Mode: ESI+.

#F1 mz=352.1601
100.0753 : 100.00% = C5H10NO+
123.0786 : 80.76%
187.0780 : 29.37%
95.0862 : 19.52% = C7H11+
288.1621 : 17.02%
118.0851 : 16.41% = C5H12NO2+
235.0800 : 13.11% = C9H15O7+ loss of C5H11NO2
101.0592 : 11.60% = C5H9O2+
101.0814 : 8.91%
240.1626 : 8.67%
Assignment: Ion formula probably C14H26NO9+. Estimated probability 0.51. Eluted at 3.2 min.

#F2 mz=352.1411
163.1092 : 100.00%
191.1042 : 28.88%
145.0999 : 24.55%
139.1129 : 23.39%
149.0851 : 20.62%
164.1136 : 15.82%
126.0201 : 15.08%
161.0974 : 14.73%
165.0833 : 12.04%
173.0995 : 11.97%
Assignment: Fragments with one fitting formula: 139.1129 C9H15O+. Eluted at 2.6 min.

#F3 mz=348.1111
181.0863 : 100.00% = C10H13O3+ loss of C4H9NO4S
286.0733 : 52.49% = C12H16NO5S+ loss of C2H6O2
163.0761 : 33.57% = C10H11O2+ loss of C4H11NO5S
137.0948 : 29.52% = C9H13O+
126.0226 : 21.58% = C2H8NO3S+
330.1036 : 18.53%
287.0790 : 16.75%
348.1119 : 16.49% = precursor
177.0895 : 15.72% = C11H13O2+ loss of C3H9NO5S
179.0686 : 13.95% = C10H11O3+ loss of C4H11NO4S
Assignment: Ion C14H22NO7S+, likely [M+H]+ of C14H21NO7S; structure open. Estimated probability 0.80. Eluted at 3.3 min.
Candidates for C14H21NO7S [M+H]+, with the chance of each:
CCCc1oc(CCC(=O)NCCS(=O)(=O)O)c(C(=O)O)c1C (in silico) 0.12
Cc1c(CCC(=O)O)oc(CCC(=O)NCCS(=O)(=O)O)c1C (in silico) 0.03
something else 0.85

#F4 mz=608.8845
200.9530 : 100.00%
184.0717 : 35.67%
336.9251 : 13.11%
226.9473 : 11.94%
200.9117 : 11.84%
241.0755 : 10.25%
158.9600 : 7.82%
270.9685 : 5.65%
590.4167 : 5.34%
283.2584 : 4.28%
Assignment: Reads as inorganic or metal-containing ion. This scan alone may not settle the call. Estimated probability 0.78. Eluted at 8.5 min.

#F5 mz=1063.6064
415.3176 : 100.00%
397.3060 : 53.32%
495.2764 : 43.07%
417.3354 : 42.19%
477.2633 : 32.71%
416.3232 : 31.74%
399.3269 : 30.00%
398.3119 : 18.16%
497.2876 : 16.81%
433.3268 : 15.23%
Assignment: Tentatively the lipid PC 18:3 (C26H46NO8P, [2M+H]+). This ion alone may not settle the call. Estimated probability 0.55. Eluted at 4.9 min.

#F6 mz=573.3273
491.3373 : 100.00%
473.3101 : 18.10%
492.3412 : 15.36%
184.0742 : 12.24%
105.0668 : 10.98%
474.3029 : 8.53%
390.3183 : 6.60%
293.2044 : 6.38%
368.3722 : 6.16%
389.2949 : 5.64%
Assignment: Ion formula probably C28H55KO7P+. This ion alone may not settle the call. Eluted at 6.7 min.

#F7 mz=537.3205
412.3060 : 100.00%
537.3213 : 77.88% = precursor
126.0230 : 49.12%
287.2209 : 37.38% = C16H31O4+
413.3080 : 27.78%
223.2074 : 19.79% = C15H27O+
144.1012 : 17.54%
411.3224 : 16.25%
358.2070 : 14.18%
205.1957 : 13.24% = C15H25+
Assignment: Ion formula probably C26H50O9P+. This ion alone may not settle the call. Estimated probability 0.80. Eluted at 4.3 min.

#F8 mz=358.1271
165.0891 : 100.00% = C10H13O2+ loss of C9H7NO4
245.0449 : 80.86% = C13H9O5+ loss of C6H11NO
185.0706 : 17.10%
147.0822 : 14.79%
166.0906 : 13.90%
191.1120 : 12.17%
243.1393 : 10.12% = C16H19O2+ loss of C3HNO4
189.0832 : 9.55%
187.0719 : 8.84%
187.1134 : 8.20%
Assignment: Ion formula probably C19H20NO6+. This ion alone may not settle the call. Estimated probability 0.73. Eluted at 3.4 min.

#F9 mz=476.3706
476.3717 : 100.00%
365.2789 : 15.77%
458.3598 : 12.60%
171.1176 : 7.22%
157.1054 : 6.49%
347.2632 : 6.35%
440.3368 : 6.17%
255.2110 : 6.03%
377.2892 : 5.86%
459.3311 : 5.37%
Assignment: Precursor loses H2O to 458.3598. Eluted at 4.4 min.

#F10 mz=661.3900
485.3581 : 100.00% = C29H50NaO4+ loss of C6H8O6
486.3601 : 34.52%
199.0199 : 16.96% = C6H8NaO6+
487.3655 : 15.10%
217.0287 : 12.71%
583.3349 : 11.76%
184.0725 : 11.41%
593.2822 : 7.18%
149.0199 : 7.04% = C6H6NaO3+
455.3241 : 6.35% = C22H47O9+
Assignment: Ion formula probably C35H58NaO10+. Estimated probability 0.66. Eluted at 6.5 min.

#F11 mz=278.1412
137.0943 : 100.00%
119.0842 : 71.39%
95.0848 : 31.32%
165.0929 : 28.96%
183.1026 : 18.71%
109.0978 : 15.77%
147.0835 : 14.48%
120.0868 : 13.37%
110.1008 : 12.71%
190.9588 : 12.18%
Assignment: Tentative formulas, best first: C12H24NO4S+ (71% of fragment height). Eluted at 3.8 min.

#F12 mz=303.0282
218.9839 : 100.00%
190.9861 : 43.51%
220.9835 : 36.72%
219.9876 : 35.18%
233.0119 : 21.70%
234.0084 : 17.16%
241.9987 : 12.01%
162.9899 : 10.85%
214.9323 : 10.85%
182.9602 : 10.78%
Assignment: Not annotated. Eluted at 3.5 min.

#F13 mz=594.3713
184.0726 : 100.00%
381.3116 : 32.18%
363.2965 : 15.38%
223.1490 : 11.87% = C17H19+
157.0962 : 8.90%
98.9839 : 8.20%
142.9413 : 8.00%
213.1313 : 7.79%
251.1783 : 7.29%
337.2938 : 6.38%
Assignment: Ion formula probably C27H58NNaO9P+. This ion alone may not settle the call. Estimated probability 0.55. Eluted at 6.3 min.

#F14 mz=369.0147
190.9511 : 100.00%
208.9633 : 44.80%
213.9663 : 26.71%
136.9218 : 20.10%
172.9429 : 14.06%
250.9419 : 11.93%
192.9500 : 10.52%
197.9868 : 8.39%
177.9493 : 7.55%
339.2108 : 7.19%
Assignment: Tentative formulas, best first: C12H14KN2O7S+ (84% of fragment height). Eluted at 3.8 min.

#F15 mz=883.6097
453.2970 : 100.00%
471.3056 : 88.43%
472.3120 : 28.00%
454.3029 : 27.42%
455.3074 : 7.02%
473.3182 : 6.90%
457.3179 : 4.61% = C25H45O7+
Assignment: [2M+Na]+ of C27H42O4; best candidate, uncertain: CC(CCCC(C)C1CCC2C3C(O)CC4=CC(=O)CCC4(C)C3CCC12C)C(=O)O. This ion alone may not settle the call. Estimated probability 0.62. Eluted at 5.9 min.

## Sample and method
Source given for the study: animalia
Instrument: maXis
Preparation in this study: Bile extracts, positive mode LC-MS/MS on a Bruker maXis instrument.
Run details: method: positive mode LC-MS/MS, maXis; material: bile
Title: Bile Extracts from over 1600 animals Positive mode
